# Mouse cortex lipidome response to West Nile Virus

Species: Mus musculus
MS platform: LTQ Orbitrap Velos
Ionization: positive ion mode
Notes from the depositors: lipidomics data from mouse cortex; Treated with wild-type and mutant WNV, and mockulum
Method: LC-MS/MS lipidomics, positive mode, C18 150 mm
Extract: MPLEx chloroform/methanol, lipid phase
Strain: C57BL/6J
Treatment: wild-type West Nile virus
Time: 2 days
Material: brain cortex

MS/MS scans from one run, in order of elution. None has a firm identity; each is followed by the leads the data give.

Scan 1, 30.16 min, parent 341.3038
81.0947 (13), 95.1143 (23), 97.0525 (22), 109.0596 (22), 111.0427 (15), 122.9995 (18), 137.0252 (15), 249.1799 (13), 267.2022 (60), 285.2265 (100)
Composition C21H41O3+; not identified further. This scan alone may not settle the call. Much of the strong signal is not assigned to this ion.

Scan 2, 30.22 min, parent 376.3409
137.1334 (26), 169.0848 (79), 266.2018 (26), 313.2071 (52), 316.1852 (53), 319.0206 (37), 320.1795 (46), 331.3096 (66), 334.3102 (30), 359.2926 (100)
Tentative composition C21H46NO4+. This scan alone may not settle the call.

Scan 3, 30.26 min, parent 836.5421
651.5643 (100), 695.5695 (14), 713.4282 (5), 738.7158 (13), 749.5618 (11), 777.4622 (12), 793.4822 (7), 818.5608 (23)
Composition C46H79NO10P+; not identified further. Class: Glycerophospholipids. This scan alone may not settle the call.

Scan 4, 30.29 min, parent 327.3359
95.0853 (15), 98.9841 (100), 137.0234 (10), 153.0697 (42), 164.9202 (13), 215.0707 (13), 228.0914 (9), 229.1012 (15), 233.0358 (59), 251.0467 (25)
Tentative composition C20H43N2O+. The call may need more than this one scan.

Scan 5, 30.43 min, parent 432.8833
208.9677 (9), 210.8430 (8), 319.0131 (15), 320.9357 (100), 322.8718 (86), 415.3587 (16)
Reads as inorganic or metal-containing ion. This scan alone may not settle the call.

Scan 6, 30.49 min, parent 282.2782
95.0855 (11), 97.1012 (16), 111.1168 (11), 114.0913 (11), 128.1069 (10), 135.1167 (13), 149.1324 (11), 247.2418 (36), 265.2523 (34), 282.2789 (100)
A weak lead: FA 18:1 amide, C18H35NO, [M+H]+.
Peak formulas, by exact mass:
  282.2789 precursor
  265.2523 C18H33O+ loss of NH3
  247.2418 C18H31+ loss of H2O + NH3
  149.1324 C11H17+ loss of C7H19NO
  135.1167 C10H15+ loss of C8H21NO
  128.1069 C7H14NO+ loss of C11H22
  114.0913 C6H12NO+ loss of C12H24
  111.1168 C8H15+ loss of C10H21NO
  97.1012 C7H13+ loss of C11H23NO
  95.0855 C7H11+ loss of C11H25NO

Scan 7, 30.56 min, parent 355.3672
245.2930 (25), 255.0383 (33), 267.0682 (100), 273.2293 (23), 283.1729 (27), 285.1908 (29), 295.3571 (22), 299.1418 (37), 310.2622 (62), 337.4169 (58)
Reads as siloxane background ion. This scan alone may not settle the call.

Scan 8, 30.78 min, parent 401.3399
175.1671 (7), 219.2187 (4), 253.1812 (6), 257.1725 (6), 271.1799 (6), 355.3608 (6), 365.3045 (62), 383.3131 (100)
Composition C27H45O2+; not identified further. This scan alone may not settle the call. Much of the strong signal is not assigned to this ion.

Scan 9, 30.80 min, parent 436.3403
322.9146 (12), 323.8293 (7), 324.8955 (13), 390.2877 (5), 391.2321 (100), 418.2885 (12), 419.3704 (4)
Tentative composition C26H46NO4+. This scan alone may not settle the call. Much of the strong signal is not assigned to this ion.

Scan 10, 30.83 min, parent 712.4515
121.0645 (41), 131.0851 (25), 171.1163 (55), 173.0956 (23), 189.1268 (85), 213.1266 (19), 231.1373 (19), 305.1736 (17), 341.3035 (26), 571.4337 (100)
Tentative composition C38H67NO9P+.
Peak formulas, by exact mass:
  571.4337 C36H59O5+ loss of C2H8NO4P
  341.3035 C21H41O3+
  305.1736 C18H25O4+
  231.1373 C15H19O2+
  213.1266 C15H17O+
  189.1268 C13H17O+
  173.0956 C12H13O+
  171.1163 C13H15+
  131.0851 C10H11+
  121.0645 C8H9O+

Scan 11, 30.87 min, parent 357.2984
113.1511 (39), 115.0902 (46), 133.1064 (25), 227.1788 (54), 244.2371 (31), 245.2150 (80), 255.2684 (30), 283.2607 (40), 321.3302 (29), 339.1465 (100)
Tentative composition C21H41O4+. Much of the strong signal is not assigned to this ion.

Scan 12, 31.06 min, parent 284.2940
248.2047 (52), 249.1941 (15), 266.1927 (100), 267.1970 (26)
Tentative composition C18H38NO+. Much of the strong signal is not assigned to this ion.

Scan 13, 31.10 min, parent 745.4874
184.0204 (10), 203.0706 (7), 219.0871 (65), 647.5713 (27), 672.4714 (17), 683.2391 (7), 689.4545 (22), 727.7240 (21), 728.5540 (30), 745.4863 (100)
Tentative composition C44H65N4O6+. Another ion of the same compound would help confirm this.

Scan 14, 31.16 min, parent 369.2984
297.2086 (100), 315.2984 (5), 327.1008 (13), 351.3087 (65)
Tentative composition C22H41O4+. This scan alone may not settle the call.

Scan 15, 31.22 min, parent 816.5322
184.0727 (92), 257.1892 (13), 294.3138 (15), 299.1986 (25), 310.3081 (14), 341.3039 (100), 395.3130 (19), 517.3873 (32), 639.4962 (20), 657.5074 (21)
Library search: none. No confident formula.
